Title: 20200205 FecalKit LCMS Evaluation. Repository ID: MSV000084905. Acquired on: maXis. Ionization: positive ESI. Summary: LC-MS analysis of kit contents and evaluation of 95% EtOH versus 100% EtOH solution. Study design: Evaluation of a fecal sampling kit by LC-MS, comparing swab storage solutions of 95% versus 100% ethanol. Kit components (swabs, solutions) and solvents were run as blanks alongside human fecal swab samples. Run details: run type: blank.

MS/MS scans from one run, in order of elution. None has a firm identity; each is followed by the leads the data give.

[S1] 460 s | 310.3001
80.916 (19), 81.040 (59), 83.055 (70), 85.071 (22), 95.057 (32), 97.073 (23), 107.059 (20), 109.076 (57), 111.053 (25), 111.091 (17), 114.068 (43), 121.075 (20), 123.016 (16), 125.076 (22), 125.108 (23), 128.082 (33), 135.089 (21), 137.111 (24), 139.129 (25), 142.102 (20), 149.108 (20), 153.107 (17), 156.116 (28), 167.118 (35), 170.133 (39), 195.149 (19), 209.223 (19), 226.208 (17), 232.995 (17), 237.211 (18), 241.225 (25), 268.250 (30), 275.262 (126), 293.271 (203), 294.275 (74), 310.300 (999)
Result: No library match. No confident formula. Mass differences fit NH3 to 293.271, H2O + NH3 to 275.262. By mass alone: 109.076 C6H9N2+.

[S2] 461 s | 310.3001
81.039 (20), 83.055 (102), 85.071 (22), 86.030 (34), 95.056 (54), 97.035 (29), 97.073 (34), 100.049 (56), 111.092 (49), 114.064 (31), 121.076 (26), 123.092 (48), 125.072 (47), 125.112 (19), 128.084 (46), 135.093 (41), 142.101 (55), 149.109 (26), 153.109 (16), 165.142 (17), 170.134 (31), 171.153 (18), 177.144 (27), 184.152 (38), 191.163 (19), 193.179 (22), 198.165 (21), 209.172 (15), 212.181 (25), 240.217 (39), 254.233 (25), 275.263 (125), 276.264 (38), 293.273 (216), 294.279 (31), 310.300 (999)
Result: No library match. No confident formula. Mass differences fit NH3 to 293.273.

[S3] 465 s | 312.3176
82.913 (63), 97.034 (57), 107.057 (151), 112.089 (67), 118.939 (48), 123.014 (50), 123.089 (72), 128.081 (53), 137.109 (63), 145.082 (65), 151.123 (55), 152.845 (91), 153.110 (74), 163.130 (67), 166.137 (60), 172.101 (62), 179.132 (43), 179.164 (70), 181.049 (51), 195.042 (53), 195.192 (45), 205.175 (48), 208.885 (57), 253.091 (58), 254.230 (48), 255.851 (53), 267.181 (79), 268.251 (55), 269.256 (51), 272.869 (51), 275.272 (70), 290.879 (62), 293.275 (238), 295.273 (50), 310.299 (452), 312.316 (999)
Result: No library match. No confident formula.

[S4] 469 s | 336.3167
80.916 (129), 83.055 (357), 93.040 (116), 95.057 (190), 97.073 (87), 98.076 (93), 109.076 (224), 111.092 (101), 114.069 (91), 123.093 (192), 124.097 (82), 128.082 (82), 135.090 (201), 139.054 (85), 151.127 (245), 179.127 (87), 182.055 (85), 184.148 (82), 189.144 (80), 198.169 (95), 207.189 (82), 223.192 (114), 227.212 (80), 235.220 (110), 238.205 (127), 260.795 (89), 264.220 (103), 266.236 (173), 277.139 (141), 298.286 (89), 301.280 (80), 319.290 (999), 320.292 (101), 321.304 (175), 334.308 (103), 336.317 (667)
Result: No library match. No confident formula. Mass differences fit NH3 to 319.290. By mass alone: 128.082 C5H10N3O+, 111.092 C6H11N2+, 109.076 C6H9N2+.

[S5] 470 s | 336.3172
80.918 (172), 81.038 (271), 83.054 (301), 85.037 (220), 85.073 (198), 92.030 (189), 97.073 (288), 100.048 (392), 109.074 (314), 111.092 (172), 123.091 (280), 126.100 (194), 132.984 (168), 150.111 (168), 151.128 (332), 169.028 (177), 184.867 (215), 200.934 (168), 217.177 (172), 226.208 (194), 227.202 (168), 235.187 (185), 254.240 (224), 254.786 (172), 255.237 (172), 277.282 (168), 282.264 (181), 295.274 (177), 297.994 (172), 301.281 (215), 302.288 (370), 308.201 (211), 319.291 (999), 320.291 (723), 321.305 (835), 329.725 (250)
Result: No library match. No confident formula. By mass alone: 111.092 C6H11N2+.

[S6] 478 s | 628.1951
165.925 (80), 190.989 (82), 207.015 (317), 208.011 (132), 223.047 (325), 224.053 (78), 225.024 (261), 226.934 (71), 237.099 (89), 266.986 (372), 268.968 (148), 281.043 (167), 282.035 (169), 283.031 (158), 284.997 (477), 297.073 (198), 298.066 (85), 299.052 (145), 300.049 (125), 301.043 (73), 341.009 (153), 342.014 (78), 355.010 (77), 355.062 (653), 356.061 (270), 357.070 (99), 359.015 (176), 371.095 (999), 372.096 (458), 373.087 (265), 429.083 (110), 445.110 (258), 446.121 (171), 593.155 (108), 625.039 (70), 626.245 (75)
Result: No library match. Candidate ion formulas, none certain: C30H36ClNNaO10+ 0.10. Mass differences fit H2O + NH3 to 593.155.

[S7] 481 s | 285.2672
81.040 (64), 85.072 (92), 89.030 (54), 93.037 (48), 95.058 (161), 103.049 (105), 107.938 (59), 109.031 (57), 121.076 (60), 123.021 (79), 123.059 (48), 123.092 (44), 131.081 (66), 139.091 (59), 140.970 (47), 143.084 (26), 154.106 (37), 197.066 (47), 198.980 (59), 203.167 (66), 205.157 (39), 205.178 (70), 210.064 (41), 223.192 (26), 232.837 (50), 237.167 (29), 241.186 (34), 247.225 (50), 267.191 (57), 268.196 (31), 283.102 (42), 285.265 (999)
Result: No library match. No confident formula.

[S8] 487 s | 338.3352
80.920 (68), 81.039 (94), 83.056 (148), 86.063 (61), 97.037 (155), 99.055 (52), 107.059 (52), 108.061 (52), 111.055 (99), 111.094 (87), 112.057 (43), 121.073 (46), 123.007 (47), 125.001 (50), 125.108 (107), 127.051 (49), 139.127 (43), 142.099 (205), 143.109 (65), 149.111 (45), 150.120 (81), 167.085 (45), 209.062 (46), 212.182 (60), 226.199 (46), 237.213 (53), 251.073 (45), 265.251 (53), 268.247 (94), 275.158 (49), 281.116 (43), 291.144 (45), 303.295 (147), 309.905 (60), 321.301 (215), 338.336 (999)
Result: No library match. No confident formula. Mass differences fit H2O + NH3 to 303.295. By mass alone: 125.108 C7H13N2+, 111.055 C5H7N2O+, 99.055 C4H7N2O+.

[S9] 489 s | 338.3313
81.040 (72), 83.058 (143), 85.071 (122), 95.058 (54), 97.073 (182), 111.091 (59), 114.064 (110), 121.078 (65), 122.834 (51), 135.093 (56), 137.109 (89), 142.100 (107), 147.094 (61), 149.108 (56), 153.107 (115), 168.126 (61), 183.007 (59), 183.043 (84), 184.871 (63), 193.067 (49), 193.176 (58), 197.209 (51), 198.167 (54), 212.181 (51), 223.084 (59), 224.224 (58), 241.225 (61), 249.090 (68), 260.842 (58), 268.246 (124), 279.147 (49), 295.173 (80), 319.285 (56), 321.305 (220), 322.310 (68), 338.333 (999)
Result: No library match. No confident formula. By mass alone: 111.091 C6H11N2+.

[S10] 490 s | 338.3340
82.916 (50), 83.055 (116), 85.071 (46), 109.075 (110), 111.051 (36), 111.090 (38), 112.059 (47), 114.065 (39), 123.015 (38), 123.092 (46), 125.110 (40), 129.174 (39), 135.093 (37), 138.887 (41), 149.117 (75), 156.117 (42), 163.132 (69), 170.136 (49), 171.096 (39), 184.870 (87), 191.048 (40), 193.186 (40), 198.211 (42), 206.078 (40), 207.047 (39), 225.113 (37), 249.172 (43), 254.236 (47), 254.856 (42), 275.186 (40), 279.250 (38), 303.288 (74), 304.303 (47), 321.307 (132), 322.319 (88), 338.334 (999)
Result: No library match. No confident formula. Mass differences fit NH3 to 321.307. By mass alone: 123.092 C7H11N2+.

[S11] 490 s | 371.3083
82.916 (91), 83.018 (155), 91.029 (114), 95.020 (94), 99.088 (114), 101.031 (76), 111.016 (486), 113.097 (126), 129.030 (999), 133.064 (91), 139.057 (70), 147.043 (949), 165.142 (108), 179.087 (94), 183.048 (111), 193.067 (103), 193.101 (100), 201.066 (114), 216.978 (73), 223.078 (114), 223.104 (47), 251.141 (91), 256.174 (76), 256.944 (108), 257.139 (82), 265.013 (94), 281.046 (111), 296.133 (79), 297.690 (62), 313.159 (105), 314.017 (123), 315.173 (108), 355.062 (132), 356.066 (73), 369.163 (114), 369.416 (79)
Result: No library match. No confident formula. By mass alone: 113.097 C7H13O+, 91.029 C5H3N2+.

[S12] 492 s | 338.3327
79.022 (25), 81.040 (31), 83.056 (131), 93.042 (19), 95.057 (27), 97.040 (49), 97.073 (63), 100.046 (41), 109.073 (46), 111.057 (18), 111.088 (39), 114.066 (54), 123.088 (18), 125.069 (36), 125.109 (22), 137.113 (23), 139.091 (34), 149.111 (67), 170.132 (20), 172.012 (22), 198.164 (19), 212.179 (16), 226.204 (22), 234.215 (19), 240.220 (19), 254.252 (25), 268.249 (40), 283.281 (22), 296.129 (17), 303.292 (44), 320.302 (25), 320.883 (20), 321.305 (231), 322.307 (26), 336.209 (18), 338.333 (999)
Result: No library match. No confident formula. Mass differences fit NH3 to 321.305. By mass alone: 114.066 C4H8N3O+, 97.040 C4H5N2O+.

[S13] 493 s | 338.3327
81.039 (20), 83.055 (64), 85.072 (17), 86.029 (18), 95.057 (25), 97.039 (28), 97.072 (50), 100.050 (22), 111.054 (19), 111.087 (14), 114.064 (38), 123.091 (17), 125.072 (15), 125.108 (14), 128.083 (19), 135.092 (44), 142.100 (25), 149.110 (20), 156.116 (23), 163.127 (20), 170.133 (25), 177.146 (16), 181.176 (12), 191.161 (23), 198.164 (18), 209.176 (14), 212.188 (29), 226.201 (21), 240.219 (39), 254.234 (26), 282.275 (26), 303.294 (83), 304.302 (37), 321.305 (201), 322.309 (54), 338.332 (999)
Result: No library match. No confident formula. Mass differences fit NH3 to 321.305, H2O + NH3 to 303.294. By mass alone: 123.091 C7H11N2+, 100.050 C3H6N3O+, 97.039 C4H5N2O+.

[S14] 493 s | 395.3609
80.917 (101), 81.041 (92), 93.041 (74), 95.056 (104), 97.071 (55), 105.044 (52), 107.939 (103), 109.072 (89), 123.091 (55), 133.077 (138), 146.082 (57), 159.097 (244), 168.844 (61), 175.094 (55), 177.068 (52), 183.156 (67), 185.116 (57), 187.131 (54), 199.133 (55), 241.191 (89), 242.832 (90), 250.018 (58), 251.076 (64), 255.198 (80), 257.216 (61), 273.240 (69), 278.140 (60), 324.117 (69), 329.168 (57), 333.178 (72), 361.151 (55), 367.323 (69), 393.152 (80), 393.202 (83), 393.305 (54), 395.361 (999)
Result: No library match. No confident formula. By mass alone: 146.082 C6H12NO3+.

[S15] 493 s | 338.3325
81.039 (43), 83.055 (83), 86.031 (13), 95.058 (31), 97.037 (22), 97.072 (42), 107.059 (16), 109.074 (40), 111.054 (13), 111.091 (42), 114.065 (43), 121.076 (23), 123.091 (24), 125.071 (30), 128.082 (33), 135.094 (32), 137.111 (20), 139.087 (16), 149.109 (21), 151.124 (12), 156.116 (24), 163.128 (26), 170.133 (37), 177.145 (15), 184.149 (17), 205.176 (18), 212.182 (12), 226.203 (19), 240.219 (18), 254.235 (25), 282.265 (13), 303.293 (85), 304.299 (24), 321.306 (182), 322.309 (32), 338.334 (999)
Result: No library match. No confident formula. Mass differences fit H2O + NH3 to 303.293. By mass alone: 125.071 C6H9N2O+, 123.091 C7H11N2+, 121.076 C7H9N2+, 111.091 C6H11N2+.

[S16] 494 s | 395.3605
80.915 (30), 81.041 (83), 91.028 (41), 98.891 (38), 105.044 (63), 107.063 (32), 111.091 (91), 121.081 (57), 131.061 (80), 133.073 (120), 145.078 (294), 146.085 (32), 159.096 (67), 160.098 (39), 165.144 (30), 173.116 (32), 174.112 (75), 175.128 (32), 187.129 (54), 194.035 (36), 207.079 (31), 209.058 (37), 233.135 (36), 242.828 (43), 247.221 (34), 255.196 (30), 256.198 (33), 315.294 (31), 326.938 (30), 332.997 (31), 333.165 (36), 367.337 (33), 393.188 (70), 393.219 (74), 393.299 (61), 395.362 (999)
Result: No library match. No confident formula. By mass alone: 131.061 C8H7N2+, 111.091 C6H11N2+.
